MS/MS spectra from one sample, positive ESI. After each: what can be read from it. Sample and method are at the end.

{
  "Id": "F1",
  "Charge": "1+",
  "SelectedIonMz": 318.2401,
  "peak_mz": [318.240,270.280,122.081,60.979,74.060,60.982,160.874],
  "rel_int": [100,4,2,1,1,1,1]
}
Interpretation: The ion is C18H33NNaO2+. Another ion of the same compound would help confirm this. RT 189 s.

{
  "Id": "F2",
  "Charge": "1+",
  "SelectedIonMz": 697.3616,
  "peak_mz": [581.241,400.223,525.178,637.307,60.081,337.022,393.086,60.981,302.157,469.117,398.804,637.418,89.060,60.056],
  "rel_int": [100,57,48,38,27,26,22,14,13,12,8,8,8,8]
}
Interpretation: Low-mass fragments fit 89.060 C4H9O2+, 60.081 C3H10N+. No formula scored well. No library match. RT 189 s.

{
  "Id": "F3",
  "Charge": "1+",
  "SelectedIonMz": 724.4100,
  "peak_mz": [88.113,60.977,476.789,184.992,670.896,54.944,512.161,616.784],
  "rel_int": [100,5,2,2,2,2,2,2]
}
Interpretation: Low-mass fragments fit 88.113 C5H14N+. Candidate ion formulas, none certain: C38H64NO8P2+ 0.50. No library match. RT 189 s.

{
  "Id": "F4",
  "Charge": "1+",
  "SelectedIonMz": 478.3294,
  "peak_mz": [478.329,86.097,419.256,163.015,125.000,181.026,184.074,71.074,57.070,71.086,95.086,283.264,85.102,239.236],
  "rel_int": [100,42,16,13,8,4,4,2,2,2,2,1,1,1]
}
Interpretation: Likely the lipid LPC 16:0 (C24H50NO7P, [M+H-H2O]+). RT 190 s.
Assigned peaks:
- m/z 478.329 C24H49NO6P+ precursor
- m/z 184.074 C5H15NO4P+
- m/z 163.015 C5H8O4P+
- m/z 125.000 C2H6O4P+
- m/z 86.097 C5H12N+
- m/z 71.086 C5H11+
- m/z 57.070 C4H9+

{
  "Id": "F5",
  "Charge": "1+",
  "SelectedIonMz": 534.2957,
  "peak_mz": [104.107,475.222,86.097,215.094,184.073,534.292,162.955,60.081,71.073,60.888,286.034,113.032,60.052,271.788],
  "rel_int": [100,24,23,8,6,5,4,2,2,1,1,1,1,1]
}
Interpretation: Likely the lipid LPC 16:0 (C24H50NO7P, [M+K]+). RT 191 s.
Assigned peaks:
- m/z 534.292 C24H50KNO7P+ precursor
- m/z 475.222 C21H41KO7P+ loss of C3H9N
- m/z 184.073 C5H15NO4P+
- m/z 162.955 C2H5KO4P+
- m/z 104.107 C5H14NO+
- m/z 86.097 C5H12N+

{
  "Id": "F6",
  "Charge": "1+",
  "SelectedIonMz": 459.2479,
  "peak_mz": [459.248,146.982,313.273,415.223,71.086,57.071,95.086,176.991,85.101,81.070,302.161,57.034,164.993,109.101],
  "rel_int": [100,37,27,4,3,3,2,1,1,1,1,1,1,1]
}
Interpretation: Ion formula probably C21H41NaO7P+. Class: Glycerophospholipids. RT 192 s.
Assigned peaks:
- m/z 459.248 C21H41NaO7P+ precursor
- m/z 415.223 C19H37NaO6P+ loss of C2H4O
- m/z 146.982 C2H5NaO4P+
- m/z 95.086 C7H11+
- m/z 71.086 C5H11+
- m/z 57.071 C4H9+
Candidates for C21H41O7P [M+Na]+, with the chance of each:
- CCCCCCCCCCCCCCCC(=O)OCC(O)COP1(=O)OCCO1 (in silico) (12%)
- other (88%)

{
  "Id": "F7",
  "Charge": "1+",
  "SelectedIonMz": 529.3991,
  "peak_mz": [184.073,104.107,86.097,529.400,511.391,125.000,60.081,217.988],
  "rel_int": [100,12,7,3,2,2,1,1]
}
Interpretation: Candidate ion formulas, none certain: C32H53N2O4+ 0.71; C25H58N2O7P+ 0.25. Under C32H53N2O4+: fragment formulas: 104.107 C5H14NO+, 86.097 C5H12N+. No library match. RT 194 s.

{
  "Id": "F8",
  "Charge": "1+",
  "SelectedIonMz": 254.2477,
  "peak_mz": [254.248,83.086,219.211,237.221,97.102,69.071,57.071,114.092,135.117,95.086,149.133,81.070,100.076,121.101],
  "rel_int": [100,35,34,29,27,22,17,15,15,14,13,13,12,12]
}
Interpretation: Likely formula C16H31NO ([M+H]+, ion C16H32NO+). Class: Fatty Acyls. RT 194 s.
Assigned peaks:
- m/z 254.248 C16H32NO+ precursor
- m/z 237.221 C16H29O+ loss of NH3
- m/z 219.211 C16H27+ loss of H2O + NH3
- m/z 135.117 C10H15+
- m/z 121.101 C9H13+
- m/z 114.092 C6H12NO+
- m/z 100.076 C5H10NO+
- m/z 97.102 C7H13+
- m/z 95.086 C7H11+
- m/z 83.086 C6H11+
- m/z 81.070 C6H9+
- m/z 69.071 C5H9+
- m/z 57.071 C4H9+

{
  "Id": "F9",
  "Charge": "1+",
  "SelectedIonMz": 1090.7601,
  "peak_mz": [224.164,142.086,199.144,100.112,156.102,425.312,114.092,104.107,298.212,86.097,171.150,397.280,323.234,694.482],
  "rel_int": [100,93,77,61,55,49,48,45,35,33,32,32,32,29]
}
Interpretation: Likely formula C55H99N11O11 ([M+H]+, ion C55H100N11O11+). RT 194 s.
Assigned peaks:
- m/z 323.234 C18H31N2O3+
- m/z 298.212 C13H26N6O2+•
- m/z 224.164 C13H22NO2+
- m/z 199.144 C10H19N2O2+
- m/z 171.150 C9H19N2O+
- m/z 156.102 C8H14NO2+
- m/z 142.086 C7H12NO2+
- m/z 114.092 C6H12NO+
- m/z 104.107 C5H14NO+
- m/z 100.112 C6H14N+
- m/z 86.097 C5H12N+
Candidates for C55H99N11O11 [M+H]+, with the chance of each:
- CCC1NC(=O)CN(C)C(=O)C(C(C)C)N(C)C(=O)C(CC(C)C)N(C)C(=O)C(CC(C)C)N(C)C(=O)C(C)NC(=O)C(C)NC(=O)C(CC(C)C)N(C)C(=O)C(C(C)C)NC(=O)C(CC(C)C)N(C)C(=O)CN(C)C1=O (17%)
- other (83%)

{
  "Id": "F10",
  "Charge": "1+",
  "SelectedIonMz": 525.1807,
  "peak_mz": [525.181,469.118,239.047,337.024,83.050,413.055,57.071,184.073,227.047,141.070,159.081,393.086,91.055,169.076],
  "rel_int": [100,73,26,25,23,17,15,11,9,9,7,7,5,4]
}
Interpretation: Likely formula C25H34O8P2 ([M+H]+, ion C25H35O8P2+). RT 196 s.
Assigned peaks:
- m/z 525.181 C25H35O8P2+ precursor
- m/z 469.118 C21H27O8P2+ loss of C4H8
- m/z 413.055 C17H19O8P2+
- m/z 337.024 C11H15O8P2+
- m/z 239.047 C11H12O4P+
- m/z 227.047 C10H12O4P+
- m/z 184.073 C9H12O4+•
- m/z 159.081 C11H11O+
- m/z 141.070 C11H9+
- m/z 91.055 C7H7+
- m/z 83.050 C5H7O+
- m/z 57.071 C4H9+
Candidates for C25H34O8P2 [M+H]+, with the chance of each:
- CC(C)(C)c1ccc(OP2(=O)OCC3(CO2)COP(=O)(Oc2ccc(C(C)(C)C)cc2)OC3)cc1 (in silico) (9%)
- CC(C)(C)c1ccccc1OP1(=O)OCC2(CO1)COP(=O)(Oc1ccccc1C(C)(C)C)OC2 (in silico) (4%)
- other (87%)

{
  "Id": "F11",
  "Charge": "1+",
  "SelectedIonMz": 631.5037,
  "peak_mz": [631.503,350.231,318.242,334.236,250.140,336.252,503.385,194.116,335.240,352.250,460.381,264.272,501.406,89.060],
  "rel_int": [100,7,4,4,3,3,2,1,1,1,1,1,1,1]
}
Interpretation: Ion formula probably C36H68N2NaO5+. RT 196 s.
Assigned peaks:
- m/z 631.503 C36H68N2NaO5+ precursor
- m/z 503.385 C28H52N2NaO4+
- m/z 501.406 C29H54N2NaO3+
- m/z 460.381 C29H50NO3+
- m/z 352.250 C20H34NO4+
- m/z 350.231 C18H33NNaO4+
- m/z 336.252 C18H35NNaO3+
- m/z 334.236 C18H33NNaO3+
- m/z 318.242 C18H33NNaO2+
- m/z 194.116 C9H17NNaO2+

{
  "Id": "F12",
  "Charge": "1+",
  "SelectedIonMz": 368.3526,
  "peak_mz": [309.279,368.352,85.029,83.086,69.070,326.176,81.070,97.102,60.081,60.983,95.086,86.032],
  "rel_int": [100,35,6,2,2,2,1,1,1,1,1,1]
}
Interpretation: The ion is C23H46NO2+. RT 196 s.

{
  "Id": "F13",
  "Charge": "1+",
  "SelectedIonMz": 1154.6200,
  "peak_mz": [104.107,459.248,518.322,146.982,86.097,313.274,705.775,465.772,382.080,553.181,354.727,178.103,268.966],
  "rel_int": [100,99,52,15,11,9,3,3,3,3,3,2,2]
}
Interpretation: Low-mass fragments fit 104.107 C5H14NO+, 86.097 C5H12N+. Often a marker: 104.107 (choline); isomers are possible. No formula scored well. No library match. RT 196 s.

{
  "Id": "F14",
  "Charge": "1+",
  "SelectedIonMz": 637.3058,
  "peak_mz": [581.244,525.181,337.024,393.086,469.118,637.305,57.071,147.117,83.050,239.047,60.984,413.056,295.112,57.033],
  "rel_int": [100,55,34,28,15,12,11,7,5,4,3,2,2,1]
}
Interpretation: [M+H]+ of C33H50O8P2; best candidate, uncertain: CC(C)(C)c1ccc(OP2(=O)OCC3(CO2)COP(=O)(Oc2ccc(C(C)(C)C)cc2C(C)(C)C)OC3)c(C(C)(C)C)c1. Class: Organic phosphoric acids and derivatives. RT 197 s.
Assigned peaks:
- m/z 637.305 C33H51O8P2+ precursor
- m/z 581.244 C29H43O8P2+ loss of C4H8
- m/z 525.181 C25H35O8P2+
- m/z 469.118 C21H27O8P2+
- m/z 393.086 C15H23O8P2+
- m/z 337.024 C11H15O8P2+
- m/z 147.117 C11H15+
- m/z 83.050 C5H7O+
- m/z 57.071 C4H9+
Candidates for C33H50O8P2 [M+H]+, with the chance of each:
- CC(C)(C)c1ccc(OP2(=O)OCC3(CO2)COP(=O)(Oc2ccc(C(C)(C)C)cc2C(C)(C)C)OC3)c(C(C)(C)C)c1 (65%)
- other (35%)

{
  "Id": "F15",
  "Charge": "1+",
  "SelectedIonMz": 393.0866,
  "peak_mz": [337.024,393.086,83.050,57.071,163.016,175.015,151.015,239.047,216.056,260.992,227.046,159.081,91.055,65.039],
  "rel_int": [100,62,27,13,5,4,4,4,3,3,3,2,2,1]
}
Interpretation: Low-mass fragments fit 83.050 C5H7O+, 57.071 C4H9+. No formula scored well. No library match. RT 197 s.

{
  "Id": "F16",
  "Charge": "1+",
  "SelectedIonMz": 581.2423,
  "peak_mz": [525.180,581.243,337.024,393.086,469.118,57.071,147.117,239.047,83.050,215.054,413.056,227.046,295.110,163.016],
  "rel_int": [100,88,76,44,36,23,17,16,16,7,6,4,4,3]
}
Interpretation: Losses from the precursor: C4H8 to 525.180. Low-mass fragments fit 147.117 C11H15+, 83.050 C5H7O+, 57.071 C4H9+. No formula scored well. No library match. RT 199 s.

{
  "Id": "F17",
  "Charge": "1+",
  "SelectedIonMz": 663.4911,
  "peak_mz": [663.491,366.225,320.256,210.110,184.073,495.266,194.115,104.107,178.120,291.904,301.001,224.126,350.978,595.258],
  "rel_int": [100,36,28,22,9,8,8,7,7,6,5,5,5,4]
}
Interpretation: Low-mass fragments fit 104.107 C5H14NO+. Often a marker: 104.107 (choline); isomers are possible. No formula scored well. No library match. RT 199 s.

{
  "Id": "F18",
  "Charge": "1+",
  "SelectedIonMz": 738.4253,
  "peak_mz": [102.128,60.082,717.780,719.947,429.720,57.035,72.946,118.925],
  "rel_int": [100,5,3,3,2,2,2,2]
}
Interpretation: Low-mass fragments fit 102.128 C6H16N+. Candidate ion formulas, none certain: C35H64NO15+ 0.19. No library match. RT 200 s.

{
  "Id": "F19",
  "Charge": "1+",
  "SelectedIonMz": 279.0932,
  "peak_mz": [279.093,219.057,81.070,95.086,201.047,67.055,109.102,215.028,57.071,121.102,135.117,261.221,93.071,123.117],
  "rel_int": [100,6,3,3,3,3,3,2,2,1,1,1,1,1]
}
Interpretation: The ion is C18H16OP+. RT 200 s.

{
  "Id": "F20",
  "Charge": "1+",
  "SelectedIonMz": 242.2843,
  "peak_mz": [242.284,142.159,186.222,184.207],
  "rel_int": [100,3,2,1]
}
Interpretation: Likely Tetrabutylammonium, CCCC[N+](CCCC)(CCCC)CCCC or a close isomer (C16H36N, [M]+). Class: Organonitrogen compounds. RT 201 s.
Assigned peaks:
- m/z 242.284 C16H36N+ precursor
- m/z 186.222 C12H28N+ loss of C4H8
- m/z 184.207 C12H26N+ loss of C4H10
- m/z 142.159 C9H20N+
Candidates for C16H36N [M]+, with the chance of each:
- Tetrabutylammonium, CCCC[N+](CCCC)(CCCC)CCCC (48%)
- other (52%)

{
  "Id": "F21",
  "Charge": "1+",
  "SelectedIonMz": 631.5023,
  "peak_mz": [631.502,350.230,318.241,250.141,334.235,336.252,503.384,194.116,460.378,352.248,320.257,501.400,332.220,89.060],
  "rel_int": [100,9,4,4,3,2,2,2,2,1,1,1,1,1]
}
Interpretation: Ion formula probably C36H68N2NaO5+. RT 208 s.
Assigned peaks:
- m/z 631.502 C36H68N2NaO5+ precursor
- m/z 503.384 C28H52N2NaO4+
- m/z 460.378 C27H51NNaO3+
- m/z 352.248 C18H35NNaO4+
- m/z 350.230 C18H33NNaO4+
- m/z 336.252 C18H35NNaO3+
- m/z 332.220 C18H31NNaO3+
- m/z 320.257 C18H35NNaO2+
- m/z 318.241 C18H33NNaO2+
- m/z 194.116 C9H17NNaO2+

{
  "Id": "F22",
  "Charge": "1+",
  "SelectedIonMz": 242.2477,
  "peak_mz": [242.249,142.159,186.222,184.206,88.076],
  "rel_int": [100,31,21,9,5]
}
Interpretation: Likely formula C15H31NO ([M+H]+, ion C15H32NO+). The spectrum may be mixed. RT 208 s.
Assigned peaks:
- m/z 242.249 C15H32NO+ precursor
- m/z 186.222 C12H28N+ loss of C3H4O
- m/z 184.206 C12H26N+ loss of C3H6O
- m/z 142.159 C9H20N+
- m/z 88.076 C4H10NO+

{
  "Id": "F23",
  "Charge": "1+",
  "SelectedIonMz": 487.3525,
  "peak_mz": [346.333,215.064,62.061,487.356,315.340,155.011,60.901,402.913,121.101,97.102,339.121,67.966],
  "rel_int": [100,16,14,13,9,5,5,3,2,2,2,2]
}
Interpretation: Low-mass fragments fit 62.061 C2H8NO+. Candidate ion formulas, none certain: C29H47N2O4+ 0.37. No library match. RT 211 s.

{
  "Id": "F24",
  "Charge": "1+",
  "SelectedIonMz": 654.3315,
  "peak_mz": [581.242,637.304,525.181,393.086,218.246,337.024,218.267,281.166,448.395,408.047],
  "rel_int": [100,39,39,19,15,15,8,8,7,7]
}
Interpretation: Ion formula probably C33H54NO8P2+. RT 212 s.

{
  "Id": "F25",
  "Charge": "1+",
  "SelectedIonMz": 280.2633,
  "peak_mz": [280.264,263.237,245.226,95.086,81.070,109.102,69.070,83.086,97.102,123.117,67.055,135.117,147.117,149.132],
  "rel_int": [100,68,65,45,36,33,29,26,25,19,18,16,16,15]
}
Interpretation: The ion is C18H34NO+. RT 213 s.
Assigned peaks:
- m/z 280.264 C18H34NO+ precursor
- m/z 149.132 C11H17+
- m/z 147.117 C11H15+
- m/z 135.117 C10H15+
- m/z 123.117 C9H15+
- m/z 109.102 C8H13+
- m/z 97.102 C7H13+
- m/z 95.086 C7H11+
- m/z 83.086 C6H11+
- m/z 81.070 C6H9+
- m/z 69.070 C5H9+
- m/z 67.055 C5H7+

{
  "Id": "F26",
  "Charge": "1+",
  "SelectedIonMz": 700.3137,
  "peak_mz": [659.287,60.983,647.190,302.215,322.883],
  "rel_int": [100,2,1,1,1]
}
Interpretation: Ion formula probably C35H53NNaO8P2+. RT 214 s.
Assigned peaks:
- m/z 659.287 C33H50NaO8P2+ loss of C2H3N

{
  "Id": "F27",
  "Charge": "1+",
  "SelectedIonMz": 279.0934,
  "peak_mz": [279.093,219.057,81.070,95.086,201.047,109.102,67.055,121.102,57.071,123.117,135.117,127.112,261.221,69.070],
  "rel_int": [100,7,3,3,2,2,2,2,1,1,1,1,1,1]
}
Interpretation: The ion is C18H16OP+. RT 216 s.

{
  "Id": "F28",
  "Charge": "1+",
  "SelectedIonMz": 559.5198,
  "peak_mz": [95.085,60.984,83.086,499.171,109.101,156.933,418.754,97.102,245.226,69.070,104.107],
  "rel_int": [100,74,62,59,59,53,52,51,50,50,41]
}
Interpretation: Ion formula probably C36H67N2O2+. RT 218 s.
Assigned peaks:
- m/z 109.101 C8H13+
- m/z 104.107 C5H14NO+
- m/z 97.102 C7H13+
- m/z 95.085 C7H11+
- m/z 83.086 C6H11+
- m/z 69.070 C5H9+

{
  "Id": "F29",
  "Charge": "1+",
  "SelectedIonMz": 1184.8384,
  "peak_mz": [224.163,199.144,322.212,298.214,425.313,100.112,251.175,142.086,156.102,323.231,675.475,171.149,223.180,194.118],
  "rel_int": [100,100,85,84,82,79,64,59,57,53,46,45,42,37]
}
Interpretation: [M+H]+ of C62H109N11O11; a weak lead is CC=CCC(C)C=C1C(=O)NC(CC)C(=O)N(C)CC(=O)N(C)C(CC(C)C)C(=O)NC(C(C)C)C(=O)N(C)C(CC(C)C)C(=O)NC(C)C(=O)NC(C)C(=O)N(C)C(CC(C)C)C(=O)N(C)C(CC(C)C)C(=O)N(C)C(C(C)C)C(=O)N1C or something close to it. RT 218 s.
Assigned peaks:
- m/z 322.212 C15H26N6O2+•
- m/z 298.214 C15H28N3O3+
- m/z 251.175 C12H21N5O+•
- m/z 224.163 C9H18N7+
- m/z 223.180 C13H23N2O+
- m/z 194.118 C11H16NO2+
- m/z 156.102 C8H14NO2+
- m/z 100.112 C6H14N+
Candidates, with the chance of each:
- CC=CCC(C)C=C1C(=O)NC(CC)C(=O)N(C)CC(=O)N(C)C(CC(C)C)C(=O)NC(C(C)C)C(=O)N(C)C(CC(C)C)C(=O)NC(C)C(=O)NC(C)C(=O)N(C)C(CC(C)C)C(=O)N(C)C(CC(C)C)C(=O)N(C)C(C(C)C)C(=O)N1C as [M+H]+ (21%)
- CC=CCC(C)C1CC(C)C2C(=O)N(C)C1C(=O)NC(CC)C(=O)N(C)CC(=O)N(C)C(CC(C)C)C(=O)NC(C(C)C)C(=O)N(C)C(CC(C)C)C(=O)NC(C)C(=O)NC(C)C(=O)N(C)C(CC(C)C)C(=O)N(C)C(CC(C)C)C(=O)N2C as [M+H]+ (5%)
- Isocyclosporin A, CC=CCC(C)C1OC(=O)C(C(C)C)N(C)C(=O)C(CC(C)C)N(C)C(=O)C(CC(C)C)N(C)C(=O)C(C)NC(=O)C(C)NC(=O)C(CC(C)C)N(C)C(=O)C(C(C)C)NC(=O)C(CC(C)C)N(C)C(=O)CN(C)C(=O)C(CC)NC(=O)C1NC as [M+H-H2O]+ (3%)
- other (71%)

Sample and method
Organism: Mus musculus
Acquired on: Thermo Q Exactive HF-X Orbitrap
Sample: extract: water/methanol/MTBE liquid-liquid partition; strain: C57BL/6J; method: reversed phase C18 lipidomics, positive/negative switching; material: liver; genotype: wild type; chromatography: Reversed phase; Acquity BEH C18 (100 x 2.1mm, 1.7um)
Project: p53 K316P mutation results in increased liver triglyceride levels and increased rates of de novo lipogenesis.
